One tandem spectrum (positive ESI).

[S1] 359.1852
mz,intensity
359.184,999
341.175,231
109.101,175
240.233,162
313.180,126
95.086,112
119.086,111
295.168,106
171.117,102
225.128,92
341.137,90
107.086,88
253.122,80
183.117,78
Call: Peaks explained: 341.175 C21H25O4+, 313.180 C20H25O3+, 109.101 C8H13+. C21H27O5+; most likely C21H26O5 as [M+H]+. No structure assigned. Confidence 0.71. Observed at 497 s.
Candidates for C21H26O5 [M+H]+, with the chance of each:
17% CC(C)C12CC1C1OC13C1(C)CCC4=C(COC4=O)C1CC1OC13C2O
9% COC1C23OC2CC2C4=C(CCC2(C)C3=CC2OC21C(C)C)C(=O)OC4
6% CC(C)C12OC1C1OC13C1(C)CCC4=C(COC4=O)C1CC1OC13C2C
5% CC(C)C12OC1C1CC13C1(C)CCC4=C(COC4=O)C1C1CC3(O1)C2O
4% CC1CC2(C)C(CC3OC34C(=O)C(C(C)C)CC3OC324)C2=C1C(=O)OC2
59% none of these

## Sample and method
Source given for the study: environmental samples
MS platform: Q Exactive
Sample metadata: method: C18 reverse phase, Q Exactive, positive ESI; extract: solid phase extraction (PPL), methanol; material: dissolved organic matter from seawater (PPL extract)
Title: Lab ETNP 2017 and 2018
